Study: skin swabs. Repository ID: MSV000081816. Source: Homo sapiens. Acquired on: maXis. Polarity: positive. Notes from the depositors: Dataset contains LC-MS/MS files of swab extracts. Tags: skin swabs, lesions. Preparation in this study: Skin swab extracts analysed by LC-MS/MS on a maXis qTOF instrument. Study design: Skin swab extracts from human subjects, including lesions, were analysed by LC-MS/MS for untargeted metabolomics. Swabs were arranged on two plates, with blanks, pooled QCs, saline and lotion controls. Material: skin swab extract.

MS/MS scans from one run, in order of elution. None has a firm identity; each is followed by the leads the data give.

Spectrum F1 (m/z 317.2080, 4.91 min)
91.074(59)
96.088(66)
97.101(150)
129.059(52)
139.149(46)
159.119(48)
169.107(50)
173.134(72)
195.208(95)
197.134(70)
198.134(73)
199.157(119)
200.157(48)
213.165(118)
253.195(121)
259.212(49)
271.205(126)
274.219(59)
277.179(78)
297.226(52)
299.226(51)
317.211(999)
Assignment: The ion is C20H29O3+. A better scan would help confirm this.

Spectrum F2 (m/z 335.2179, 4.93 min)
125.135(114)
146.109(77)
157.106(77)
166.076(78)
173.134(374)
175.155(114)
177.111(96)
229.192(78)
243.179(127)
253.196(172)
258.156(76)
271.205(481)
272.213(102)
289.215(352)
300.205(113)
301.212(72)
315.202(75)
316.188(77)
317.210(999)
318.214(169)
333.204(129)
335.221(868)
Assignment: The ion is C20H31O4+. A better scan would help confirm this. (p = 0.95).
Assigned peaks: 173.134 = C13H17+ loss of C7H14O4 | 253.196 = C19H25+ loss of CH6O4 | 271.205 = C19H27O+ loss of CH2O2 + H2O | 289.215 = C19H29O2+ loss of CH2O2 | 317.210 = C20H29O3+ loss of H2O | 335.221 = precursor

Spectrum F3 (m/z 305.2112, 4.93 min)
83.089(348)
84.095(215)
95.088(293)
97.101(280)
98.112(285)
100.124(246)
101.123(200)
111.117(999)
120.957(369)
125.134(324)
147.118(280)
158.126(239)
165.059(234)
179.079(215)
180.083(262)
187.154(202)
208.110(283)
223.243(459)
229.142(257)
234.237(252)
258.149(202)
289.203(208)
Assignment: Best ion formula, uncertain: C19H29O3+. Some main peaks are unassigned, so the spectrum may be mixed.

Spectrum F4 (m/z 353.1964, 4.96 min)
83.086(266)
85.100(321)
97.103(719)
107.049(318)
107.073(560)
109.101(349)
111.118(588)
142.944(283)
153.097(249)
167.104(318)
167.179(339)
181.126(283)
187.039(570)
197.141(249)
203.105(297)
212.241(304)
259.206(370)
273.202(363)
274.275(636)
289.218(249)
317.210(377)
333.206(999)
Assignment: By mass alone: 167.179 C12H23+, 111.118 C8H15+, 97.103 C7H13+, 85.100 C6H13+, 83.086 C6H11+. Formula: undetermined. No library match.

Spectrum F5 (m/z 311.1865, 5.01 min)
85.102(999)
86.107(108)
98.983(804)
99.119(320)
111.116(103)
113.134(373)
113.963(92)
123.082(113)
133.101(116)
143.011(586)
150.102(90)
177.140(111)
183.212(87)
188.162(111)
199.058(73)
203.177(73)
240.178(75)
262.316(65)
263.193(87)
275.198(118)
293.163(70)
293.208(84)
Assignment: Best ion formula, uncertain: C17H27O5+. The call may need more than this one scan. (p = 0.60).
Assigned peaks: 85.102 = C6H13+ | 111.116 = C8H15+ | 113.134 = C8H17+ loss of C9H10O5 | 133.101 = C10H13+ loss of C7H14O5 | 199.058 = C9H11O5+ loss of C8H16 | 203.177 = C15H23+ loss of C2H4O5

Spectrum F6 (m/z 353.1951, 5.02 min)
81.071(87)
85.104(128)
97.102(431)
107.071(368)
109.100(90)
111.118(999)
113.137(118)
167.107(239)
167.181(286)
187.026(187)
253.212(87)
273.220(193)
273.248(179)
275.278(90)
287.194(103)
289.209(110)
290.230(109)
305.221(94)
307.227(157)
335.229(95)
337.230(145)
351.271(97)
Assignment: Best ion formula, uncertain: C19H29O6+. The call may need more than this one scan. (p = 0.57).
Assigned peaks: 81.071 = C6H9+ | 97.102 = C7H13+ | 107.071 = C4H11O3+ | 109.100 = C8H13+ | 111.118 = C8H15+ | 167.107 = C10H15O2+ loss of C9H14O4 | 167.181 = C12H23+ loss of C7H6O6

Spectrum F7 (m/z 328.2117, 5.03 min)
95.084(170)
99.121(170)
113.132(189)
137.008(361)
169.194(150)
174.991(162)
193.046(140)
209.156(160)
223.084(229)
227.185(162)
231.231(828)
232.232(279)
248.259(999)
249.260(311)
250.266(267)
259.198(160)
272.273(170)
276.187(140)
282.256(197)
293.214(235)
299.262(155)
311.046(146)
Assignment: By mass alone: 169.194 C12H25+, 113.132 C8H17+. Formula: undetermined. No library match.

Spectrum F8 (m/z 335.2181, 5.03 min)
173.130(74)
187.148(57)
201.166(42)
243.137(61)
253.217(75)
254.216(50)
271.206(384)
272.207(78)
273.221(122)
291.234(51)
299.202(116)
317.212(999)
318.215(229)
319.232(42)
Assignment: Best ion formula, uncertain: C20H31O4+. (p = 0.82).
Assigned peaks: 173.130 = C13H17+ loss of C7H14O4 | 187.148 = C14H19+ loss of C6H12O4 | 253.217 = C16H29O2+ loss of C4H2O2 | 271.206 = C19H27O+ loss of CH2O2 + H2O | 273.221 = C19H29O+ loss of CH2O3 | 291.234 = C19H31O2+ loss of CO2 | 299.202 = C20H27O2+ loss of 2 H2O | 317.212 = C20H29O3+ loss of H2O

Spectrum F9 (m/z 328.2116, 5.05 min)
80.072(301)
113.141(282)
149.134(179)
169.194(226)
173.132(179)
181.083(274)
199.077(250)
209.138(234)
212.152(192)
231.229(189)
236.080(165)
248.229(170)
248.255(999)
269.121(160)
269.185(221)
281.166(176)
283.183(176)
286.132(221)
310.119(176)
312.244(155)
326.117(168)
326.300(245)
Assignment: Precursor loses SO3 to 248.255. By mass alone: 169.194 C12H25+, 149.134 C11H17+. Formula: undetermined. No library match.

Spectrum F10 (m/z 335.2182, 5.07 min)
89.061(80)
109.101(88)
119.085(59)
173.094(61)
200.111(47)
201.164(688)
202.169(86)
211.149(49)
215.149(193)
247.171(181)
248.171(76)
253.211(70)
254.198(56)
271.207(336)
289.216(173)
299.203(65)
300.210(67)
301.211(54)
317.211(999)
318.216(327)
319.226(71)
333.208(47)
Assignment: Ion C20H31O4+, likely [M+H]+ of C20H30O4; structure open. (p = 0.71).
Assigned peaks: 109.101 = C8H13+ | 119.085 = C9H11+ | 173.094 = C12H13O+ loss of C8H18O3 | 201.164 = C15H21+ loss of C5H10O4 | 247.171 = C16H23O2+ loss of C4H8O2 | 271.207 = C19H27O+ loss of CH2O2 + H2O | 289.216 = C19H29O2+ loss of CH2O2 | 299.203 = C20H27O2+ loss of 2 H2O | 317.211 = C20H29O3+ loss of H2O

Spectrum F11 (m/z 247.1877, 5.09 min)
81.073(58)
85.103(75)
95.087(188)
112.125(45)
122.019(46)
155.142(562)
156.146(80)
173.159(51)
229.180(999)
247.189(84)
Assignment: Tentatively the lipid MG 10:0 (C13H26O4, [M+H]+). (p = 0.69).
Assigned peaks: 85.103 = C6H13+ loss of C7H14O4 | 95.087 = C7H11+ loss of C6H16O4 | 155.142 = C10H19O+ loss of C3H8O3 | 229.180 = C13H25O3+ loss of H2O | 247.189 = precursor

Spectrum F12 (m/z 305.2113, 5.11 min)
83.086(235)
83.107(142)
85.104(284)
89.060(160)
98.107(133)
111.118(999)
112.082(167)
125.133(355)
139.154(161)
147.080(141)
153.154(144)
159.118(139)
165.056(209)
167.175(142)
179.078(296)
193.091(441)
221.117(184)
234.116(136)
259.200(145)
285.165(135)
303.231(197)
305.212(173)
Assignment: Best ion formula, uncertain: C19H29O3+. Some main peaks are unassigned, so the spectrum may be mixed.

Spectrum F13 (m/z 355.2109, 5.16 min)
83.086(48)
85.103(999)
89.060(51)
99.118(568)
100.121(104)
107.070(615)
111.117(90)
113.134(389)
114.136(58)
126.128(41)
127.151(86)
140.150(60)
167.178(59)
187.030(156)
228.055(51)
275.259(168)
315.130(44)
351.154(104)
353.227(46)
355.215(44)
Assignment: By mass alone: 167.178 C12H23+, 111.117 C8H15+, 99.118 C7H15+, 89.060 C4H9O2+, 85.103 C6H13+. Candidate ion formulas, none certain: C19H31O6+ 0.30. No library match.

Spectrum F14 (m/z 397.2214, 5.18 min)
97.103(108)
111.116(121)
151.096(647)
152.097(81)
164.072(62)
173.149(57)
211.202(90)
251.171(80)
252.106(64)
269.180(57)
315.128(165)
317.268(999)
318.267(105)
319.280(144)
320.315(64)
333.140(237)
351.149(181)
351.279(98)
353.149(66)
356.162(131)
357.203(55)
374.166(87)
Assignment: Precursor loses SO3 to 317.268. By mass alone: 111.116 C8H15+. Formula: undetermined. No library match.

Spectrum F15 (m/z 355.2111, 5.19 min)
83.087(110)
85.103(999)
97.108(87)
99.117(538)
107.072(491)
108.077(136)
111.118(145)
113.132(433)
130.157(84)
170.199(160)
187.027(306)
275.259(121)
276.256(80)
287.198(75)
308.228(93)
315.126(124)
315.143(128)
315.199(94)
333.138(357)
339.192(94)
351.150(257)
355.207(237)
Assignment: By mass alone: 113.132 C8H17+, 111.118 C8H15+, 99.117 C7H15+, 85.103 C6H13+, 83.087 C6H11+. Formula: undetermined. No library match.
